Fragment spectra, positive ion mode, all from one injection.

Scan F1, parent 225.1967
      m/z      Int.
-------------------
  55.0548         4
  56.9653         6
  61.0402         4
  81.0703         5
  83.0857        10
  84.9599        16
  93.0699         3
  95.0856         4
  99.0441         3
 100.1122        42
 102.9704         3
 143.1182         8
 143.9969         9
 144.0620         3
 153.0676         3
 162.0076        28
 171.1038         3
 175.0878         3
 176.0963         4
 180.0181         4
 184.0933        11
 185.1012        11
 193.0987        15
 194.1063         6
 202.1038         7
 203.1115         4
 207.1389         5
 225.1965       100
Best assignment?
Main product ions: 143.1182 C7H15N2O+, 100.1122 C6H14N+, 83.0857 C6H11+, 81.0703 C6H9+. Tentatively Dicyclohexylurea, O=C(NC1CCCCC1)NC1CCCCC1 or a related isomer (C13H24N2O, [M+H]+). Retention time: 252 s.

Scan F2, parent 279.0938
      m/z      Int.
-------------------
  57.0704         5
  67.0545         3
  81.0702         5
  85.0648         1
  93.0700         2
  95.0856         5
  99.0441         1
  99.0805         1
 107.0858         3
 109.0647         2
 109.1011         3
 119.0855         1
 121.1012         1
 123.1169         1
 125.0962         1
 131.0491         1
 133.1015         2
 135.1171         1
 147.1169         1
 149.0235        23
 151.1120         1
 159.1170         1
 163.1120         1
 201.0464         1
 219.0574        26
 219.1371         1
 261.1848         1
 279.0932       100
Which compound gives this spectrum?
Ion formula probably C18H16OP+. Retention time: 250 s.

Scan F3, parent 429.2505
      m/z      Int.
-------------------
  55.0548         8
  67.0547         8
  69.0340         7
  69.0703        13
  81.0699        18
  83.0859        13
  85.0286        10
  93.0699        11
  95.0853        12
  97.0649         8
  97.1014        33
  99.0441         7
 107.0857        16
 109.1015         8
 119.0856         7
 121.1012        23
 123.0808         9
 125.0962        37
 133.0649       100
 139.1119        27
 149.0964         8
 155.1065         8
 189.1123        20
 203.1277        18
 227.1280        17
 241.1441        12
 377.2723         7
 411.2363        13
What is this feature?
Ion formula probably C22H37O8+. A better scan would help confirm this. Retention time: 251 s.

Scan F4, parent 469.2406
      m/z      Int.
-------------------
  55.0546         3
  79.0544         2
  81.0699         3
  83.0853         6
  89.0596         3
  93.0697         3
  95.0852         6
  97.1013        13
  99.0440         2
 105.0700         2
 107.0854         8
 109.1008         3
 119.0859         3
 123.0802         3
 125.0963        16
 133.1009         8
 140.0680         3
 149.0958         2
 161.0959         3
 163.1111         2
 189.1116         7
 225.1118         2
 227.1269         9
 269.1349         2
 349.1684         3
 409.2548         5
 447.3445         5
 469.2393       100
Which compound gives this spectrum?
Ion formula probably C22H38NaO9+. Retention time: 255 s.

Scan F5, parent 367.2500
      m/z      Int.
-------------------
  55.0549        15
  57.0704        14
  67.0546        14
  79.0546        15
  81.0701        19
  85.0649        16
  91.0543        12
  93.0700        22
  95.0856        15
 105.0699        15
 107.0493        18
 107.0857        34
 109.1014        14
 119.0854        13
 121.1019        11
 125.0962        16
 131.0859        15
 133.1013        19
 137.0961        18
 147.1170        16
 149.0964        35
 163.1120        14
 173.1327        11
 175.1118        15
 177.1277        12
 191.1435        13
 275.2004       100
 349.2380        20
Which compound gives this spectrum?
Fragment formulas: 275.2004 C18H27O2+, 149.0964 C10H13O+, 107.0857 C8H11+. A weak lead: MG 18:4;O, C21H34O5, [M+H]+. Retention time: 253 s.

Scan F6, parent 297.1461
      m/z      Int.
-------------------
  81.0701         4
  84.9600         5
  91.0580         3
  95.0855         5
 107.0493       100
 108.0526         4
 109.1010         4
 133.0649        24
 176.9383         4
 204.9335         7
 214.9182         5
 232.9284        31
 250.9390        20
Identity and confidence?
Ion formula probably C17H22NaO3+. This ion alone may not settle the call. Retention time: 249 s.

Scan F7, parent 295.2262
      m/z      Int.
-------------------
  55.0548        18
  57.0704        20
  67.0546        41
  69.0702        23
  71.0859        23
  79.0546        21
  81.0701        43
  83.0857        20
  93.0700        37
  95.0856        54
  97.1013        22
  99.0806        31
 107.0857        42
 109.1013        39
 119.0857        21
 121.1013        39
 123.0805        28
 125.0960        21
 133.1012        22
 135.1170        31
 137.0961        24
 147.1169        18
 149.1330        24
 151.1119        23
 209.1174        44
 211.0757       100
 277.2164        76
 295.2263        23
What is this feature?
Precursor loses H2O to 277.2164. Main product ions: 277.2164 C18H29O2+, 209.1174 C12H17O3+, 95.0856 C7H11+, 81.0701 C6H9+. C18H31O3+; most likely C18H30O3 as [M+H]+. No structure assigned. Retention time: 255 s.

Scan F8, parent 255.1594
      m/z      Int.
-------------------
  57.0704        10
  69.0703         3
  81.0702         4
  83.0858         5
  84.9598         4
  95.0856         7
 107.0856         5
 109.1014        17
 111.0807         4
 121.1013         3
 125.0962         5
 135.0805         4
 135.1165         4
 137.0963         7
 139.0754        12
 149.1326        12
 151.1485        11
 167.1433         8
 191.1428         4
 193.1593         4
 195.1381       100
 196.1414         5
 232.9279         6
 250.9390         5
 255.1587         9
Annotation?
Precursor loses C2H4O2 to 195.1381, C6H10O4 to 109.1014. Assigned ions: 195.1381 C12H19O2+, 149.1326 C11H17+, 139.0754 C8H11O2+, 109.1014 C8H13+. C14H23O4+; most likely C14H22O4 as [M+H]+. No structure assigned. Retention time: 251 s.

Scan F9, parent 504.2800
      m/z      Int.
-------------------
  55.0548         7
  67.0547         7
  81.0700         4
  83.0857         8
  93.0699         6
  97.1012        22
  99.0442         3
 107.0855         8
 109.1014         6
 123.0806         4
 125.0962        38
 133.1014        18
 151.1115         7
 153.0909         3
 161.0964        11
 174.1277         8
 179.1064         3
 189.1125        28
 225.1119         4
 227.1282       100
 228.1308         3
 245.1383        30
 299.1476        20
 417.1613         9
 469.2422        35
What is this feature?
Precursor loses H2O + NH3 to 469.2422. By mass alone: 174.1277 C12H16N+, 133.1014 C10H13+, 107.0855 C8H11+, 97.1012 C7H13+, 83.0857 C6H11+. Tentative formulas, best first: C24H42NO10+ (score 0.47, explains 100%). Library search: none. Retention time: 254 s.

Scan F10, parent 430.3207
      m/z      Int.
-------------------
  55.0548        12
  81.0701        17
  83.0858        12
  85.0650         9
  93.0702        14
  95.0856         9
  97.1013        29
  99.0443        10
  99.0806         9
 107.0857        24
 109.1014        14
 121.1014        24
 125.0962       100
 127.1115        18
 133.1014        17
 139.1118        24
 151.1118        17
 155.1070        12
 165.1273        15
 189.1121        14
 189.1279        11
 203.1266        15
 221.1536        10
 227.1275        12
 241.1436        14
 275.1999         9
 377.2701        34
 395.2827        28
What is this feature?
Precursor loses H2O + NH3 to 395.2827. By mass alone: 133.1014 C10H13+, 121.1014 C9H13+, 107.0857 C8H11+, 97.1013 C7H13+, 81.0701 C6H9+. No formula scored well. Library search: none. Retention time: 254 s.

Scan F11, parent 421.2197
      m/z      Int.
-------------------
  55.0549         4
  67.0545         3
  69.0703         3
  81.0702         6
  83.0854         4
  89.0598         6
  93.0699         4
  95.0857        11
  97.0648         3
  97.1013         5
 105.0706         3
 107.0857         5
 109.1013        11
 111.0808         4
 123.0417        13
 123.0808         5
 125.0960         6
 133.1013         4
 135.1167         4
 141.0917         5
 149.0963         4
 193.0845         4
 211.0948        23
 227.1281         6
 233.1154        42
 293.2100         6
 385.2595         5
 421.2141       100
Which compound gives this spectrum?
By mass alone: 141.0917 C8H13O2+, 109.1013 C8H13+, 95.0857 C7H11+, 89.0598 C4H9O2+, 81.0702 C6H9+. Commonly read as 89.0598 (polyethylene glycol unit), though other structures fit. Tentative formulas, best first: C21H34NaO7+ (score 0.12, explains 96%). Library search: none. Retention time: 257 s.

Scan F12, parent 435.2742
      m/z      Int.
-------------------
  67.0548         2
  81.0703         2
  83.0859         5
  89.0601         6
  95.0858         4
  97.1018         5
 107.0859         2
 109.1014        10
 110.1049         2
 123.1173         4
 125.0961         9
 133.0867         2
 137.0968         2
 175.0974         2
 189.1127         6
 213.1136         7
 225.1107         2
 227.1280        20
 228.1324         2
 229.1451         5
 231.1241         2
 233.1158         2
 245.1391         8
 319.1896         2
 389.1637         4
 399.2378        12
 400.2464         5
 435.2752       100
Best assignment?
Ion formula probably C23H40NaO6+. This ion alone may not settle the call. Retention time: 249 s.

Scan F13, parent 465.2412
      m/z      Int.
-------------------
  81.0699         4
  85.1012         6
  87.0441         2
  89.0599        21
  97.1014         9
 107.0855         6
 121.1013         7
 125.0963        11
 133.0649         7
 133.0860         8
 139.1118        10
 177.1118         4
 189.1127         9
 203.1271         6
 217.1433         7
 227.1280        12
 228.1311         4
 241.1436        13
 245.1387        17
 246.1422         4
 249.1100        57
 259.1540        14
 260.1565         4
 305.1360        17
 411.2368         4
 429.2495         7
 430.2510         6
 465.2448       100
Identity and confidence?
By mass alone: 121.1013 C9H13+, 107.0855 C8H11+, 97.1014 C7H13+, 89.0599 C4H9O2+, 85.1012 C6H13+. Commonly read as 89.0599 (polyethylene glycol unit), though other structures fit. No formula scored well. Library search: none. Retention time: 252 s.

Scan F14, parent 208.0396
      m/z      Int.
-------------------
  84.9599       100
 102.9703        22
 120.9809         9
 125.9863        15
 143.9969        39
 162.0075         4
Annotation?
Probably not a sample metabolite as such: calcium adduct ion, CaC7H10N3O2+. Retention time: 251 s.

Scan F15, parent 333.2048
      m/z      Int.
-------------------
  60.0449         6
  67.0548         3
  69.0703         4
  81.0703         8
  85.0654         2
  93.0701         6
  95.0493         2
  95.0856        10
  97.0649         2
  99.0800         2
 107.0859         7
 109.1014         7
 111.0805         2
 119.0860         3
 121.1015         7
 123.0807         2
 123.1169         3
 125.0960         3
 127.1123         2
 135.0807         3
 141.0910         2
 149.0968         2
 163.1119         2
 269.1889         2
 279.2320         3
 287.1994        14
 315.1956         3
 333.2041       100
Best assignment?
Precursor loses H2O to 315.1956, CH2O2 to 287.1994, CH2O2 + H2O to 269.1889. Ion formula probably C20H29O4+. A better scan would help confirm this. Retention time: 252 s.

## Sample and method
Species: Homo sapiens
MS platform: Q Exactive
Run details: extract: ethanol-water (9:1); material: nasal cavity; clinical group: healthy; method: C18 positive ESI, Q Exactive
Project: Amerindians UrbanizationGradient
